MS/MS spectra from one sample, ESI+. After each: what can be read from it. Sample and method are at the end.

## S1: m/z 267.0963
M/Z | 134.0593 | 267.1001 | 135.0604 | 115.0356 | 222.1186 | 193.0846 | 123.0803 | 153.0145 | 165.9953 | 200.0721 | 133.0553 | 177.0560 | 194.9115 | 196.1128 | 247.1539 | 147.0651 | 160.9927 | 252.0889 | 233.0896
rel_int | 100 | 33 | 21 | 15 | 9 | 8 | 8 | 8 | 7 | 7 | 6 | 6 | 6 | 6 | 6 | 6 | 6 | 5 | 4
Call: Tentative composition C12H15N2O5+. A better scan would help confirm this. tR 1.8 min.

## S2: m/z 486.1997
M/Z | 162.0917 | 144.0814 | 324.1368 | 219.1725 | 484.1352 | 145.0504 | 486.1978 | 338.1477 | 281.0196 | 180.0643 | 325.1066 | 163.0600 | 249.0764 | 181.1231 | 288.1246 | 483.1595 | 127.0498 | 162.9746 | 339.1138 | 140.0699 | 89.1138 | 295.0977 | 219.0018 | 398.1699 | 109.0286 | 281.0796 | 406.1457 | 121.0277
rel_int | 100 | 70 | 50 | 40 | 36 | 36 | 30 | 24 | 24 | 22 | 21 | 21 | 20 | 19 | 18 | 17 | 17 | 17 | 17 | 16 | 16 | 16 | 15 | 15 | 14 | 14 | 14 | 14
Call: Precursor loses C12H20O10 to 162.0917. Fragments with one fitting formula: 144.0814 C10H10N+. tR 2.0 min.

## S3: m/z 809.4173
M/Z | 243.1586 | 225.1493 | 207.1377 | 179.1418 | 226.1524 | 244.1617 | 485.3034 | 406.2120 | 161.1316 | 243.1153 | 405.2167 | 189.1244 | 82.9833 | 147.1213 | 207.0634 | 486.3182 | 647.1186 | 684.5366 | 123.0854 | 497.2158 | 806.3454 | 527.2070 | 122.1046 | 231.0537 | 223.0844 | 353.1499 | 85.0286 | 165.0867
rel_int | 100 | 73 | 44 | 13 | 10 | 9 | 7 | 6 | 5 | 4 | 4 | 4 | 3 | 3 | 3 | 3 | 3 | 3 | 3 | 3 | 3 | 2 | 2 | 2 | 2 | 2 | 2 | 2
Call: Main product ions: 243.1586 C13H23O4+, 225.1493 C13H21O3+, 207.1377 C13H19O2+, 179.1418 C12H19O+. Tentative composition C38H65O18+. tR 2.3 min.

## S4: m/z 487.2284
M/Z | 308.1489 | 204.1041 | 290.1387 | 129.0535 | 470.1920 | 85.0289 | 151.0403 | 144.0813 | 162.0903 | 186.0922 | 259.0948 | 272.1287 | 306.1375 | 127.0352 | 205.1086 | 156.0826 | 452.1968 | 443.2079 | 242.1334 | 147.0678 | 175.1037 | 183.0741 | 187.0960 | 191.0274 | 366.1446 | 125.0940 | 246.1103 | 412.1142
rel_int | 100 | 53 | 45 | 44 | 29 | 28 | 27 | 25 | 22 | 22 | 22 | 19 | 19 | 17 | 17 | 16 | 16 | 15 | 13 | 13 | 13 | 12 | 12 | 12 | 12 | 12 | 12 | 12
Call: Tentative composition C22H35N2O10+. This ion alone may not settle the call. tR 2.3 min.

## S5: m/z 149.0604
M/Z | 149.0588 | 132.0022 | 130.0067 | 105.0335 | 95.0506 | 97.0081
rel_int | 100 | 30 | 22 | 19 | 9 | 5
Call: Peaks explained: 105.0335 C7H5O+, 95.0506 C6H7O+. Tentative composition C9H9O2+. tR 2.6 min.

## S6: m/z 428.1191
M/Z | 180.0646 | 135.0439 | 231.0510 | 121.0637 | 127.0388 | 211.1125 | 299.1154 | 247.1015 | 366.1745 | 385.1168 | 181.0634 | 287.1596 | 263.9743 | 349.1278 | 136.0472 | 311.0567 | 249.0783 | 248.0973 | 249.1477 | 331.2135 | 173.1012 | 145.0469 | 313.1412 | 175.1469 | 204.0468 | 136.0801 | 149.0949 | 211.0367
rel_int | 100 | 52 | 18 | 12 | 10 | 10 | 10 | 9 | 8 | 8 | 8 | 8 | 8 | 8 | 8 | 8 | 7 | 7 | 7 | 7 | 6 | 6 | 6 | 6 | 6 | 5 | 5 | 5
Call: Ranked ion formulas (unconfirmed): C18H22NO11+ 0.67. Assuming C18H22NO11+: peaks explained: 180.0646 C9H10NO3+, 135.0439 C8H7O2+. tR 2.6 min.

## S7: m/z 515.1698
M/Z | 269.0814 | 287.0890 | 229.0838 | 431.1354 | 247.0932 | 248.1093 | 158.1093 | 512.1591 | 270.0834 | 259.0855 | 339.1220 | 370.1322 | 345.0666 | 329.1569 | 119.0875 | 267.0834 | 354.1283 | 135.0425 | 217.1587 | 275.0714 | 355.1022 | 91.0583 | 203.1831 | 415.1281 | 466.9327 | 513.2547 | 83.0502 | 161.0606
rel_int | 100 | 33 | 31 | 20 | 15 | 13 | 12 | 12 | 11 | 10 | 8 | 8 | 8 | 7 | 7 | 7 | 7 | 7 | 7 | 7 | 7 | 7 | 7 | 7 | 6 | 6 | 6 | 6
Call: Tentative composition C28H28NaO8+. A better scan would help confirm this. tR 3.2 min.

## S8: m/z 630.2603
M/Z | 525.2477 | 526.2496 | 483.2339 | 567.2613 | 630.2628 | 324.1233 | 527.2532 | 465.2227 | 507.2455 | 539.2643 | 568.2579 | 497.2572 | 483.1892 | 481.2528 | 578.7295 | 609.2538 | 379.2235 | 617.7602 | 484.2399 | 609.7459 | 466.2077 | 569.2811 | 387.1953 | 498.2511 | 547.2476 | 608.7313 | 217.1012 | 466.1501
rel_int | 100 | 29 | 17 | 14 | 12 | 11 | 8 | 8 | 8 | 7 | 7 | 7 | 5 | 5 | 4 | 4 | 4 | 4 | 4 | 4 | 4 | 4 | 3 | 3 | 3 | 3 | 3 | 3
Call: Tentative composition C31H42NaO12+. What was isolated is the M+1 isotope of that ion. tR 3.7 min.

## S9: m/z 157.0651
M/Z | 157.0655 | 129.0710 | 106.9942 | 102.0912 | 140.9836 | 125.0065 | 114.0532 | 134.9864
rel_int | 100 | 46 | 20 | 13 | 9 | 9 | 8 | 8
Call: C11H9O+; most likely C11H8O as [M+H]+. No structure assigned. tR 4.6 min.

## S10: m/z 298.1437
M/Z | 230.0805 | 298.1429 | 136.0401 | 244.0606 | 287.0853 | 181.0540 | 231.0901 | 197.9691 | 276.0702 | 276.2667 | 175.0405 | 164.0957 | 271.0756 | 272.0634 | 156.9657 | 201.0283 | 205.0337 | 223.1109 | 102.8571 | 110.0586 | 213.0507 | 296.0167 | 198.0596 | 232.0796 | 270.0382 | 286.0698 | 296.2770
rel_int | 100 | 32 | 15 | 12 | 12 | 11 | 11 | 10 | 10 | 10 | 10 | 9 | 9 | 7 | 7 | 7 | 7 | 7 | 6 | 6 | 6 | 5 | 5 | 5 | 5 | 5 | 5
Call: C18H20NO3+; most likely C18H19NO3 as [M+H]+. No structure assigned. tR 5.0 min.

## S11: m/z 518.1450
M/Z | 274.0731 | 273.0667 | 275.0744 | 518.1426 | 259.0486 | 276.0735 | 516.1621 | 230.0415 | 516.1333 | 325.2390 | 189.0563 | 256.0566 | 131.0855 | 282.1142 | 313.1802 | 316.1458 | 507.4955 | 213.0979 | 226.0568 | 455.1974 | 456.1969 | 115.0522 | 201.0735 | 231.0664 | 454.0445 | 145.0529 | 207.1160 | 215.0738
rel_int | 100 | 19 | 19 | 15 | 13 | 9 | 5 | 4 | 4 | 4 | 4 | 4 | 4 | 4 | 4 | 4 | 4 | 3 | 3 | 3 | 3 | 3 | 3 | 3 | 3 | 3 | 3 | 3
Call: Main product ions: 276.0735 C10H14NO8+, 274.0731 C14H12NO5+. C28H24NO9+; most likely C28H23NO9 as [M+H]+. No structure assigned. Class: Quinolines and derivatives. tR 5.2 min.
Structure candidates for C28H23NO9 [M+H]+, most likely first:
- COc1cc(O)c2c(=O)c3ccc(O)c(OC4c5c(ccc6ccc(=O)oc56)OC(C)(C)C4O)c3[nH]c2c1 (0.24)
- Cn1c2cc(O)cc(O)c2c(=O)c2ccc(O)c(OC3c4c(ccc5ccc(=O)oc45)OC(C)(C)C3O)c21 (in silico) (0.03)
- none of these (0.73)

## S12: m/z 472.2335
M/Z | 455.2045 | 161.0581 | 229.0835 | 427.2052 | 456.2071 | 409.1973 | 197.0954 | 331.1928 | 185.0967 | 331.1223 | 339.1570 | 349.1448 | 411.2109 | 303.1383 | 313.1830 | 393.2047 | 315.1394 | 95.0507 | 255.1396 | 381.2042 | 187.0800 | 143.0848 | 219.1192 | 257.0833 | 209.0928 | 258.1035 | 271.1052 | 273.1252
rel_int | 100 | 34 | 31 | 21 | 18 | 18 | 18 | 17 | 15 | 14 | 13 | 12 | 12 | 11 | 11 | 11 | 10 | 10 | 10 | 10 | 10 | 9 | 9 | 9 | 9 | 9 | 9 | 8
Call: Fragments: 455.2045 C27H27N4O3+, 197.0954 C14H13O+. [M+H]+ of C27H29N5O3; best candidate, uncertain: Zanubrutinib, C=CC(=O)N1CCC(C2CCNc3c(C(N)=O)c(-c4ccc(Oc5ccccc5)cc4)nn32)CC1. Class: Benzene and substituted derivatives. tR 5.7 min.
Structure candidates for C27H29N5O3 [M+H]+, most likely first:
- Zanubrutinib, C=CC(=O)N1CCC(C2CCNc3c(C(N)=O)c(-c4ccc(Oc5ccccc5)cc4)nn32)CC1 (0.61)
- none of these (0.39)

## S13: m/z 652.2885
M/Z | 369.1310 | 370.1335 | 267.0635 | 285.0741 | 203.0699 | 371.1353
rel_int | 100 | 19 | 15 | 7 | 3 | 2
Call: Ranked ion formulas (unconfirmed): C39H42NO8+ 0.09. tR 5.8 min.

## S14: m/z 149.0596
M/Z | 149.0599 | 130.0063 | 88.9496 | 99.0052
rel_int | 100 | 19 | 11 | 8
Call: Tentative composition C9H9O2+. tR 6.0 min.

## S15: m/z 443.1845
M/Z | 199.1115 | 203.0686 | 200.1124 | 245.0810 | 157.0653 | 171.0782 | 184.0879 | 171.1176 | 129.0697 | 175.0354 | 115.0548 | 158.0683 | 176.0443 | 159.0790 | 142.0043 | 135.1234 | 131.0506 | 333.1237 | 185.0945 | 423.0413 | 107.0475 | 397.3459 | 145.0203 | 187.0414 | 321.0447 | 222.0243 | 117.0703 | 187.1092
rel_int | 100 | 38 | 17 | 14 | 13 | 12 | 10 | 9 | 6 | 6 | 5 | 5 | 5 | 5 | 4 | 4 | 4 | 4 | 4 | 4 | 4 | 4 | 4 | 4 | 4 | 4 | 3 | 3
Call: Fragments with one fitting formula: 171.1176 C13H15+, 115.0548 C9H7+. tR 6.4 min.

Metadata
Organism: Citrus sinensis
Instrument: maXis 4G
Preparation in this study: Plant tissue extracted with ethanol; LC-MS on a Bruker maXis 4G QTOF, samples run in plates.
Run details: hlb disease rating: 2.5; health: Unclassified; material: Roots; strain: Valencia; genotype: rootstock: Swingle
Data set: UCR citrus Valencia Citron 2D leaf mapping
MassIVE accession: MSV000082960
